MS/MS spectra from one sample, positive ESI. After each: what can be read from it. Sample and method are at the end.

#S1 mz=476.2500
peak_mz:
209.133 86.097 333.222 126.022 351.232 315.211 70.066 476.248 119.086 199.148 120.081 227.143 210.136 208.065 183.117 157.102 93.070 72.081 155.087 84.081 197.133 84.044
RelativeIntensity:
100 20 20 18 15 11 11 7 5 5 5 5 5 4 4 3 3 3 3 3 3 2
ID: Low-mass fragments fit 119.086 C9H11+, 86.097 C5H12N+, 70.066 C4H8N+. No formula scored well. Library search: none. It comes off at 3.7 min.

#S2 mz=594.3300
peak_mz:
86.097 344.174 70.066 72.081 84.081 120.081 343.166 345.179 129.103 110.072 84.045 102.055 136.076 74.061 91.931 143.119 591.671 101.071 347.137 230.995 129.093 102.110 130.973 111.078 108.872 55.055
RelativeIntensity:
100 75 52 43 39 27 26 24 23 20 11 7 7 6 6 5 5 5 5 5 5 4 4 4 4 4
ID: Tentative composition C29H48N5O6S+. This scan alone may not settle the call. (p = 0.64). It comes off at 3.8 min.
Annotated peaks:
  55.055: C4H7+
  70.066: C4H8N+
  72.081: C4H10N+
  74.061: C3H8NO+
  84.045: C4H6NO+
  84.081: C5H10N+
  86.097: C5H12N+
  101.071: C4H9N2O+
  102.055: C4H8NO2+
  110.072: C5H8N3+
  120.081: C8H10N+
  129.103: C6H13N2O+
  136.076: C8H10NO+
  143.119: C7H15N2O+
  230.995: C8H7O6S+

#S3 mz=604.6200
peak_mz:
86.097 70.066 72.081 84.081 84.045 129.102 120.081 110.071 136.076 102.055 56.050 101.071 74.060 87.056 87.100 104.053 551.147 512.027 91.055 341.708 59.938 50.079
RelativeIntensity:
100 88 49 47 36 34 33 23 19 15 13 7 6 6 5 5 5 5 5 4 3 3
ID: Low-mass fragments fit 136.076 C8H10NO+, 129.102 C6H13N2O+, 120.081 C8H10N+, 110.071 C5H8N3+, 102.055 C4H8NO2+, 101.071 C4H9N2O+, 87.056 C3H7N2O+, 86.097 C5H12N+, 84.081 C5H10N+, 84.045 C4H6NO+, 74.060 C3H8NO+, 72.081 C4H10N+, 70.066 C4H8N+, 56.050 C3H6N+. No formula scored well. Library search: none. It comes off at 3.8 min.

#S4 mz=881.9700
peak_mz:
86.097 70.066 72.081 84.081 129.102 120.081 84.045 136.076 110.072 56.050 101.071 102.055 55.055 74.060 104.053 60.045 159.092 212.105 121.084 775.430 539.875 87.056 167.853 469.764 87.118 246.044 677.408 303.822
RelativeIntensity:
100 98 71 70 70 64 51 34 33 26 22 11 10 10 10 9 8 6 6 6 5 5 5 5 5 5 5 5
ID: Low-mass fragments fit 159.092 C10H11N2+, 136.076 C8H10NO+, 129.102 C6H13N2O+, 120.081 C8H10N+, 110.072 C5H8N3+, 102.055 C4H8NO2+, 101.071 C4H9N2O+, 87.056 C3H7N2O+, 86.097 C5H12N+, 84.081 C5H10N+, 84.045 C4H6NO+, 74.060 C3H8NO+, 72.081 C4H10N+, 70.066 C4H8N+, 60.045 C2H6NO+, 56.050 C3H6N+, 55.055 C4H7+. No formula scored well. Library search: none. It comes off at 3.9 min.

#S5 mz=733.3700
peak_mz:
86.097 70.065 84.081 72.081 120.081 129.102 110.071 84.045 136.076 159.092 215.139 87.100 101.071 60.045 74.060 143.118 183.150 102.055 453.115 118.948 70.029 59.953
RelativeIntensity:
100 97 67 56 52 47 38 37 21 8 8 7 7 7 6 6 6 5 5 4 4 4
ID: Low-mass fragments fit 159.092 C10H11N2+, 136.076 C8H10NO+, 129.102 C6H13N2O+, 120.081 C8H10N+, 110.071 C5H8N3+, 102.055 C4H8NO2+, 101.071 C4H9N2O+, 86.097 C5H12N+, 84.081 C5H10N+, 84.045 C4H6NO+, 74.060 C3H8NO+, 72.081 C4H10N+, 70.065 C4H8N+, 60.045 C2H6NO+. Formula candidates: C41H53N2O10+ 0.13. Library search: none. It comes off at 4.0 min.

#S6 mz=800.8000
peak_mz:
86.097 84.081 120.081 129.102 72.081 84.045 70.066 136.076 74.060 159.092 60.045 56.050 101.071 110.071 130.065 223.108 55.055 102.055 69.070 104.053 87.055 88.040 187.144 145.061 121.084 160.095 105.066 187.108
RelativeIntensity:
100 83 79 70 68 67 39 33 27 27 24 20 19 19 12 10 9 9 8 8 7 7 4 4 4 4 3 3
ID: Low-mass fragments fit 159.092 C10H11N2+, 136.076 C8H10NO+, 130.065 C9H8N+, 129.102 C6H13N2O+, 120.081 C8H10N+, 110.071 C5H8N3+, 102.055 C4H8NO2+, 101.071 C4H9N2O+, 88.040 C3H6NO2+, 87.055 C3H7N2O+, 86.097 C5H12N+, 84.081 C5H10N+, 84.045 C4H6NO+, 74.060 C3H8NO+, 72.081 C4H10N+, 70.066 C4H8N+, 69.070 C5H9+, 60.045 C2H6NO+, 56.050 C3H6N+, 55.055 C4H7+. No formula scored well. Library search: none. It comes off at 4.0 min.

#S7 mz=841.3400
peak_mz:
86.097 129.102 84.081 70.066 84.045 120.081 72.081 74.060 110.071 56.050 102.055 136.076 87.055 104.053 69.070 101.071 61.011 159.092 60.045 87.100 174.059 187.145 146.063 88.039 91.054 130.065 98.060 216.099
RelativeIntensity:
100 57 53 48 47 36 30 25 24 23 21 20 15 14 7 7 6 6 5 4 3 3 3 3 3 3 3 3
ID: Low-mass fragments fit 159.092 C10H11N2+, 136.076 C8H10NO+, 129.102 C6H13N2O+, 120.081 C8H10N+, 110.071 C5H8N3+, 102.055 C4H8NO2+, 101.071 C4H9N2O+, 87.055 C3H7N2O+, 86.097 C5H12N+, 84.081 C5H10N+, 84.045 C4H6NO+, 74.060 C3H8NO+, 72.081 C4H10N+, 70.066 C4H8N+, 69.070 C5H9+, 60.045 C2H6NO+, 56.050 C3H6N+. No formula scored well. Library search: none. It comes off at 4.2 min.

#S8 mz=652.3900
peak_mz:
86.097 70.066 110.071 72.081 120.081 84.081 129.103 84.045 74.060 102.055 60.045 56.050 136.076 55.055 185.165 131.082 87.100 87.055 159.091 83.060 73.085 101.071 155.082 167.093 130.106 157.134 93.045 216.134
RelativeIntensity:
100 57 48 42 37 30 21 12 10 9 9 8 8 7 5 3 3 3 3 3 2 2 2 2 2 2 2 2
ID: Low-mass fragments fit 136.076 C8H10NO+, 129.103 C6H13N2O+, 120.081 C8H10N+, 110.071 C5H8N3+, 102.055 C4H8NO2+, 86.097 C5H12N+, 84.081 C5H10N+, 84.045 C4H6NO+, 74.060 C3H8NO+, 72.081 C4H10N+, 70.066 C4H8N+, 60.045 C2H6NO+, 56.050 C3H6N+, 55.055 C4H7+. No formula scored well. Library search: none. It comes off at 4.5 min.

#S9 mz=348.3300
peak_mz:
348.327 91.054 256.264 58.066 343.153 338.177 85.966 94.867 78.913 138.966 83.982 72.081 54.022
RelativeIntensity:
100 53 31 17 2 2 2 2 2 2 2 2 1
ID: Low-mass fragments fit 91.054 C7H7+, 58.066 C3H8N+. No formula scored well. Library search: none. It comes off at 5.0 min.

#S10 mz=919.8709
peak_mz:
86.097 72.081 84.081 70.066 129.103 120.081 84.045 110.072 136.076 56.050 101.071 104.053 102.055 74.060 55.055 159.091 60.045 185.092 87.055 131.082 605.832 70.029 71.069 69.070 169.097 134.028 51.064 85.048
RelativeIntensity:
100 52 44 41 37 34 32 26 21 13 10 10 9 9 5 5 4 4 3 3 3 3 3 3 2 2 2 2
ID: Low-mass fragments fit 136.076 C8H10NO+, 129.103 C6H13N2O+, 120.081 C8H10N+, 110.072 C5H8N3+, 102.055 C4H8NO2+, 101.071 C4H9N2O+, 86.097 C5H12N+, 84.081 C5H10N+, 84.045 C4H6NO+, 74.060 C3H8NO+, 72.081 C4H10N+, 70.066 C4H8N+, 56.050 C3H6N+, 55.055 C4H7+. No formula scored well. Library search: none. It comes off at 5.0 min.

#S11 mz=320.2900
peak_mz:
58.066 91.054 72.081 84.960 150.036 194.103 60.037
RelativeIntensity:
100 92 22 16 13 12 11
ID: Low-mass fragments fit 91.054 C7H7+, 72.081 C4H10N+, 58.066 C3H8N+. No formula scored well. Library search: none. It comes off at 5.2 min.

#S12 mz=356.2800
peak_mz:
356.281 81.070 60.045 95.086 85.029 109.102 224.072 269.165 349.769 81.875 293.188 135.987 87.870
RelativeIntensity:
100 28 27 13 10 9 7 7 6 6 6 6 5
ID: Tentative composition C20H38NO4+. (p = 0.86). It comes off at 5.3 min.
Annotated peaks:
  60.045: C2H6NO+
  81.070: C6H9+
  85.029: C4H5O2+
  95.086: C7H11+
  109.102: C8H13+
  356.281: C20H38NO4+ precursor

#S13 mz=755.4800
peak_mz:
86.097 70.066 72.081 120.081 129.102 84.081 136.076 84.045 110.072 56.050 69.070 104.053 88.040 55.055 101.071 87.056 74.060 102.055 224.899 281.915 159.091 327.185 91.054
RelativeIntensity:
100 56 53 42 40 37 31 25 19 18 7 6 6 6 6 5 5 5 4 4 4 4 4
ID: Low-mass fragments fit 136.076 C8H10NO+, 129.102 C6H13N2O+, 120.081 C8H10N+, 110.072 C5H8N3+, 101.071 C4H9N2O+, 88.040 C3H6NO2+, 87.056 C3H7N2O+, 86.097 C5H12N+, 84.081 C5H10N+, 84.045 C4H6NO+, 74.060 C3H8NO+, 72.081 C4H10N+, 70.066 C4H8N+, 69.070 C5H9+, 56.050 C3H6N+, 55.055 C4H7+. Formula candidates: C38H67N4O11+ 0.11. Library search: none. It comes off at 5.4 min.

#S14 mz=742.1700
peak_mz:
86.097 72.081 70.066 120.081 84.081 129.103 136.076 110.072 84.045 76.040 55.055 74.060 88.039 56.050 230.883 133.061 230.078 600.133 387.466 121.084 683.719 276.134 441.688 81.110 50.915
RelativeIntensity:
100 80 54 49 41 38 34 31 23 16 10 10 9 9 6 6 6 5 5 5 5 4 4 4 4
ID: Low-mass fragments fit 136.076 C8H10NO+, 129.103 C6H13N2O+, 120.081 C8H10N+, 110.072 C5H8N3+, 88.039 C3H6NO2+, 86.097 C5H12N+, 84.081 C5H10N+, 84.045 C4H6NO+, 76.040 C2H6NO2+, 74.060 C3H8NO+, 72.081 C4H10N+, 70.066 C4H8N+, 56.050 C3H6N+, 55.055 C4H7+. No formula scored well. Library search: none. It comes off at 5.7 min.

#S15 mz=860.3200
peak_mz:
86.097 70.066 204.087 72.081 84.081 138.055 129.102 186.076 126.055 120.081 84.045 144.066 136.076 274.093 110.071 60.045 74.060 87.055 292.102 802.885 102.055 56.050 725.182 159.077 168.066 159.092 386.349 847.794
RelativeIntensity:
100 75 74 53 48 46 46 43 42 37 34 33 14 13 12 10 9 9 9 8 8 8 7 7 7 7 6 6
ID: Low-mass fragments fit 168.066 C8H10NO3+, 159.092 C10H11N2+, 159.077 C6H11N2O3+, 144.066 C6H10NO3+, 138.055 C7H8NO2+, 136.076 C8H10NO+, 129.102 C6H13N2O+, 126.055 C6H8NO2+, 120.081 C8H10N+, 110.071 C5H8N3+, 102.055 C4H8NO2+, 87.055 C3H7N2O+, 86.097 C5H12N+, 84.081 C5H10N+, 84.045 C4H6NO+, 74.060 C3H8NO+, 72.081 C4H10N+, 70.066 C4H8N+, 60.045 C2H6NO+, 56.050 C3H6N+. No formula scored well. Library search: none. It comes off at 5.7 min.

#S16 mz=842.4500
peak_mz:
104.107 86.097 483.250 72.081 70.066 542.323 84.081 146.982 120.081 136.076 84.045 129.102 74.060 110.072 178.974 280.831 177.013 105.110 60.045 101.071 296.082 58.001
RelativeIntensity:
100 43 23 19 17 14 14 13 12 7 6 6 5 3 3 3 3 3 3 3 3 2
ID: Low-mass fragments fit 136.076 C8H10NO+, 129.102 C6H13N2O+, 120.081 C8H10N+, 104.107 C5H14NO+, 86.097 C5H12N+, 84.081 C5H10N+, 84.045 C4H6NO+, 74.060 C3H8NO+, 72.081 C4H10N+, 70.066 C4H8N+. No formula scored well. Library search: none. It comes off at 6.1 min.

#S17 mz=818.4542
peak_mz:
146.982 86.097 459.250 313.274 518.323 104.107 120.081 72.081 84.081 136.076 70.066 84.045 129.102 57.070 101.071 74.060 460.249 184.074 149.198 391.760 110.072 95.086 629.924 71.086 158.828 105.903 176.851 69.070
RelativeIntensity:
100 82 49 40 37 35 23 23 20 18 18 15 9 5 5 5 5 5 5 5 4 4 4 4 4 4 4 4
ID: Low-mass fragments fit 136.076 C8H10NO+, 129.102 C6H13N2O+, 120.081 C8H10N+, 104.107 C5H14NO+, 86.097 C5H12N+, 84.081 C5H10N+, 84.045 C4H6NO+, 72.081 C4H10N+, 70.066 C4H8N+. No formula scored well. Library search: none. It comes off at 6.1 min.

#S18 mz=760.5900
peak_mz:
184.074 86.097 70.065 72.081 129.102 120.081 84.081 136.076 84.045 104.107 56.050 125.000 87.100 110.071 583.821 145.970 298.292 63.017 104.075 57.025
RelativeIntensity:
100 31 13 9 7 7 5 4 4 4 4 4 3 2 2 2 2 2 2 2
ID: Low-mass fragments fit 129.102 C6H13N2O+, 120.081 C8H10N+, 86.097 C5H12N+, 72.081 C4H10N+, 70.065 C4H8N+. No formula scored well. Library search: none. It comes off at 6.2 min.

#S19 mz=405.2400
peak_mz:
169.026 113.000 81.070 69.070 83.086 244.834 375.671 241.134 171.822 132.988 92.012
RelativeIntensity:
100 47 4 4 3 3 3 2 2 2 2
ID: Formula candidates: C25H34NaO3+ 0.12. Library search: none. It comes off at 6.5 min.

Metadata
Source: Mus musculus
Instrument: Q Exactive
Run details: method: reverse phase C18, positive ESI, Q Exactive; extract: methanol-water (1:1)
Project: ABX 3D Mouse Plates 1-16
